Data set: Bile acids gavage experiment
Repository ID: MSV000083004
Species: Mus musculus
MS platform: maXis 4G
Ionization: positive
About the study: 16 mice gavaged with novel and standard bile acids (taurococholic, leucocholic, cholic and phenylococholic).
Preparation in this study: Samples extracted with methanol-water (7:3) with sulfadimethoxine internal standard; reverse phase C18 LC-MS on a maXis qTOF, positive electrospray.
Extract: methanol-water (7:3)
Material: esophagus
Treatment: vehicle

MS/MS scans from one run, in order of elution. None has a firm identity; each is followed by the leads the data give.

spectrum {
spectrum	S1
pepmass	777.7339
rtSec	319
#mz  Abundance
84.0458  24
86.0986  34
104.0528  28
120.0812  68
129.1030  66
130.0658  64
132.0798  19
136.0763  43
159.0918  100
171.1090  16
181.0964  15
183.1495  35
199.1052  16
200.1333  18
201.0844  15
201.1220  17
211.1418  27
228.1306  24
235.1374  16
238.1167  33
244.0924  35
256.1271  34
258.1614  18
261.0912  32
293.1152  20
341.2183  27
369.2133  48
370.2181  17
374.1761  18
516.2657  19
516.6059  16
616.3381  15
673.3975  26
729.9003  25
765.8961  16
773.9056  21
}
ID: Fragments with one fitting formula: 136.0763 C8H10NO+, 130.0658 C9H8N+, 129.1030 C6H13N2O+, 120.0812 C8H10N+. Commonly read as 136.0763 (tyrosine immonium), 130.0658 (indole methylene), 120.0812 (phenylalanine immonium), though other structures fit. No confident formula. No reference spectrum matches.

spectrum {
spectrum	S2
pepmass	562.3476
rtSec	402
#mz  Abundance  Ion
86.0977  6  C5H12N+
107.0872  6
137.0436  5  C4H9O5+
184.0723  100
185.0723  13
193.0480  6  C10H9O4+
209.0862  5
382.8631  5
503.2703  10
}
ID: Ion C28H53NO8P+, likely [M+H]+ of C28H52NO8P; structure open. Likely class: Glycerophospholipids. Estimated probability 0.72.

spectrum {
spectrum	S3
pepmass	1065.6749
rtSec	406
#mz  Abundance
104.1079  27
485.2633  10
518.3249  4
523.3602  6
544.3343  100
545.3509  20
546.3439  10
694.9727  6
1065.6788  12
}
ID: The ion is C52H104N2NaO14P2+. Another ion of the same compound would help confirm this. Some main peaks are unassigned, so the spectrum may be mixed.

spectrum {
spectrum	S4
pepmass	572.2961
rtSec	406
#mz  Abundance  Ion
86.0984  10
104.1118  7
107.0873  6
109.1019  5  C8H13+
133.1005  5  C10H13+
169.1040  5
175.1083  5
180.0984  5
184.0724  100
185.0763  14
189.1620  6
203.1400  6
225.0162  6  C6H10O7P+
385.2800  6
387.2810  9
}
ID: Best ion formula, uncertain: C28H47NO9P+. A better scan would help confirm this. Estimated probability 0.75.

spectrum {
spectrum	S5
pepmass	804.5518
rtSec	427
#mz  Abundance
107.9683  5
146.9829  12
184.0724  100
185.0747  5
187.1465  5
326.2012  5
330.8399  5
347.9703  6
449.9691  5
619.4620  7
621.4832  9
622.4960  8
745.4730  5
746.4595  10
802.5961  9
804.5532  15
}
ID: Ion C46H79NO8P+, likely [M+H]+ of C46H78NO8P; structure open. Likely class: Glycerophospholipids. Estimated probability 0.77.

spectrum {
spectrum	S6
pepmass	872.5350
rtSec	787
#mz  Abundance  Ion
86.0933  6
146.9769  8
163.0056  6
270.1325  5
352.8950  7
381.2509  5
415.2839  6
425.2560  6
621.4892  16
622.5031  5
623.4722  6
677.4055  6
745.4265  7
745.4765  19
746.4694  6  C40H70NNaO8P+
747.4935  8
754.4531  5
793.9746  6
804.5473  100
805.5523  31
806.4734  5
806.5619  39
807.5768  10
808.5851  7
}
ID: Best ion formula, uncertain: C47H80NNaO10P+. Another ion of the same compound would help confirm this. Estimated probability 0.68.

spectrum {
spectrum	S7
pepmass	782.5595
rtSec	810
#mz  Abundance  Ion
110.0740  10
129.1005  4
136.0748  11  C8H10NO+
143.1161  8
158.9683  4
166.1641  4
184.0728  100
185.0791  5
185.1594  4
186.0794  4
204.0898  4
209.0708  4
217.0759  4
227.0952  4
231.1165  5  C18H15+
238.0850  5
258.1102  4
263.0950  6
277.1147  4
444.2587  5
532.2249  4
647.6594  4
769.7244  5
}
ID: Probably PC 36:4, C44H80NO8P, as [M+H]+. Estimated probability 0.73.
